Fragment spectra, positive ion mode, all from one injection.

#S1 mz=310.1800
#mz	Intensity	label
310.180	100	precursor
183.081	90	C13H11O+
85.028	82	C4H5O2+
250.177	31
184.084	14
81.070	7	C6H9+
121.101	7	C9H13+
60.081	6	C3H10N+
251.128	5
93.070	5	C7H9+
251.182	5
86.032	4
128.107	4	C7H14NO+
126.092	4	C7H12NO+
ID: Ion formula probably C20H24NO2+. Estimated probability 0.86. RT = 3.3 min

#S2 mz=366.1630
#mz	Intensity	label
279.095	100	C17H15N2S+ (C4H9NO lost)
114.091	34	C6H12NO+
280.098	21
366.163	19	precursor
281.110	10	C17H17N2S+ (C4H7NO lost)
184.133	6
247.123	5	C17H15N2+
ID: Likely formula C21H23N3OS ([M+H]+, ion C21H24N3OS+). Estimated probability 0.78. RT = 3.2 min

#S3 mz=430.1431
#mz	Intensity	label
285.069	100	C15H13N2O2S+
430.143	46	precursor
311.084	14	C17H15N2O2S+
286.072	13
306.133	12	C16H20NO5+
81.034	7	C5H5O+
253.079	6	C15H13N2S+
166.086	6	C9H12NO2+
123.044	6	C7H7O2+
137.060	6	C8H9O2+
126.092	6	C7H12NO+
214.053	5	C9H12NO3S+
128.071	5	C6H10NO2+
151.075	5	C9H11O2+
ID: Ion formula probably C21H24N3O5S+. Estimated probability 0.55. RT = 3.3 min

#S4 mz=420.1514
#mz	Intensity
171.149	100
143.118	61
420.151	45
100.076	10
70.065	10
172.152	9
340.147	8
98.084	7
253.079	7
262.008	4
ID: Small ions: 171.149 C9H19N2O+, 143.118 C7H15N2O+, 100.076 C5H10NO+, 70.065 C4H8N+. Formula: undetermined. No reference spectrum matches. RT = 3.3 min

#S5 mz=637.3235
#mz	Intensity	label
344.173	100	C19H24N2O4+•
89.060	51
343.165	37	C19H23N2O4+
133.086	27
345.176	12
87.044	10	C4H7O2+
637.322	8	precursor
91.888	7
113.060	6	C6H9O2+
176.070	5	C10H10NO2+
342.073	5	C16H12N3O6+
605.784	5
424.134	5
390.741	5
ID: Likely formula C17H22N2O4 ([2M+H]+, ion C34H45N4O8+). Another ion of the same compound would help confirm this. Estimated probability 0.76. RT = 3.2 min

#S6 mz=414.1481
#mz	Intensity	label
221.107	100	C15H13N2+
210.037	45	C13H8NS+
269.074	44	C15H13N2OS+
227.064	37	C13H11N2S+
239.063	36	C14H11N2S+
279.095	35	C17H15N2S+
414.148	28	precursor
366.181	21	C21H24N3O3+ (OS lost)
222.111	17
253.079	15	C15H13N2S+
277.064	11	C13H13N2O3S+
247.123	11	C17H15N2+
370.122	10	C19H20N3O3S+ (C2H4O lost)
172.097	10	C8H14NO3+
ID: Ion formula probably C21H24N3O4S+. Likely class: Benzothiazepines. Estimated probability 0.58. RT = 3.3 min.
Candidates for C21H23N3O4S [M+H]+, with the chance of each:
- O=C(O)COCCN1CCN(C2=Nc3ccc(O)cc3Sc3ccccc32)CC1 (in silico), p=0.04
- O=C(O)COCCN1CCN(C2=Nc3cccc(O)c3Sc3ccccc32)CC1 (in silico), p=0.03
- O=C(O)COCCN1CCN(C2=Nc3ccccc3Sc3ccc(O)cc32)CC1 (in silico), p=0.03
- O=C(O)COCC[N+]1([O-])CCN(C2=Nc3ccccc3Sc3ccccc32)CC1 (in silico), p=0.03
- other, p=0.87

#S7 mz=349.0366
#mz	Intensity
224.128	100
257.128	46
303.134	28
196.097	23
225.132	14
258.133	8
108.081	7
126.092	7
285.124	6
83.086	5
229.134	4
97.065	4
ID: Composition C12H14KN4O4S+; not identified further. Another ion of the same compound would help confirm this. Some main peaks are unassigned, so the spectrum may be mixed. RT = 3.4 min

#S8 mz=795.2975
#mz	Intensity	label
253.079	100
398.153	99
399.156	23
254.083	13
221.107	11
279.095	11
172.097	10	C8H14NO3+
91.888	6
224.128	5	C12H18NO3+
89.060	5
ID: Ion formula probably C42H47N6O6S2+. Another ion of the same compound would help confirm this. Estimated probability 0.60. RT = 3.2 min

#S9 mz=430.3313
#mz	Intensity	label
430.331	100	precursor
128.071	25	C6H10NO2+
81.034	5	C5H5O+
100.076	5	C5H10NO+
161.132	3	C12H17+
273.221	3	C19H29O+
306.134	3
137.060	3	C8H9O2+
96.044	2	C5H6NO+
116.071	2	C5H10NO2+
119.049	2	C8H7O+
110.060	2	C6H8NO+
93.070	2	C7H9+
183.149	2
ID: Likely formula C27H43NO3 ([M+H]+, ion C27H44NO3+). Estimated probability 0.84. RT = 3.4 min

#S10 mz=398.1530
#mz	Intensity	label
253.079	100	C15H13N2S+
221.107	24	C15H13N2+
398.153	22	precursor
254.082	18
279.095	16	C17H15N2S+
172.097	11	C8H14NO3+
210.037	6	C13H8NS+ (*C1=Nc2ccccc2Sc2ccccc21)
222.111	4
ID: Likely O=C(O)COCCN1CCN(C2=Nc3ccccc3Sc3ccccc32)CC1 (C21H23N3O3S, [M+H]+). Estimated probability 0.74. RT = 3.2 min.
Candidates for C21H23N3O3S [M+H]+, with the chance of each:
- O=C(O)COCCN1CCN(C2=Nc3ccccc3Sc3ccccc32)CC1, p=0.74
- other, p=0.26

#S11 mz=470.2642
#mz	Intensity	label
345.180	100	C19H25N2O4+
470.264	44	precursor
346.184	20
126.091	18	C7H12NO+
83.086	18	C6H11+
166.086	17	C9H12NO2+
180.102	15	C10H14NO2+
55.055	12	C4H7+
303.170	7	C17H23N2O3+
178.086	5	C10H12NO2+
285.159	5	C17H21N2O2+
124.076	4	C7H10NO+
ID: Ion formula probably C26H36N3O5+. Possibly formed in the source. Estimated probability 0.90. RT = 3.3 min

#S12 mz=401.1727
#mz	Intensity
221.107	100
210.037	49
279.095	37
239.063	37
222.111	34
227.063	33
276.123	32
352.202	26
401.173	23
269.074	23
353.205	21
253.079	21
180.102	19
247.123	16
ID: Formula: undetermined. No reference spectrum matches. RT = 3.3 min

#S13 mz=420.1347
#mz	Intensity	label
420.135	100	precursor
279.095	18	C17H15N2S+
253.079	15	C15H13N2S+
168.063	11	C6H11NNaO3+
171.149	4
280.098	4
322.137	4	C19H20N3S+ (C2H3NaO3 lost)
143.118	3	C7H15N2O+
234.149	3	C14H20NO2+
254.082	3
221.107	2	C15H13N2+
137.060	1	C8H9O2+
362.129	1	C19H21N3NaOS+ (C2H2O2 lost)
100.076	1	C5H10NO+
ID: Tentatively O=C(O)COCCN1CCN(C2=Nc3ccccc3Sc3ccccc32)CC1 (C21H23N3O3S, [M+Na]+). Likely class: Benzothiazepines. Another ion of the same compound would help confirm this. Estimated probability 0.67. RT = 3.2 min

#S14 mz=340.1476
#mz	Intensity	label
253.079	100	C15H13N2S+ (C4H9NO lost)
340.148	55	precursor
254.083	18
221.107	16	C15H13N2+
114.091	14	C6H12NO+
279.095	13	C17H15N2S+ (C2H7NO lost)
210.037	6	C13H8NS+
ID: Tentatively Quetiapine Hydroxy Impurity, OCCN1CCN(C2=Nc3ccccc3Sc3ccccc32)CC1 (C19H21N3OS, [M+H]+). Likely class: Benzothiazepines. Estimated probability 0.69. RT = 3.1 min.
Candidates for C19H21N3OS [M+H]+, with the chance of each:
- Quetiapine Hydroxy Impurity, OCCN1CCN(C2=Nc3ccccc3Sc3ccccc32)CC1, p=0.69
- [CH2-][S+]1C2=C(C=C=C2)C(N2CCN(CCO)CC2)=Nc2ccccc21 (in silico), p=0.03
- other, p=0.28

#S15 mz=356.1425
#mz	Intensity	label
221.107	100	C15H13N2+
227.063	68	C13H11N2S+
210.038	56	C13H8NS+
96.044	56	C5H6NO+
239.063	53	C14H11N2S+
165.074	52	C10H13S+
356.143	50	precursor
308.175	43	C19H22N3O+ (OS lost)
253.079	40	C15H13N2S+
164.071	34	C9H10NO2+
120.081	32	C8H10N+
130.086	29	C6H12NO2+
118.086	28	C5H12NO2+
183.085	24	C10H15OS+
ID: Ion formula probably C19H22N3O2S+. Another ion of the same compound would help confirm this. Estimated probability 0.51. RT = 3.3 min

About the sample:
Organism or sample type: Homo sapiens
MS platform: Q Exactive
Material: stool
Method: positive mode, Q Exactive
Clinical group: schizophrenia
Data set: Schizophrenia and aging study
Accession: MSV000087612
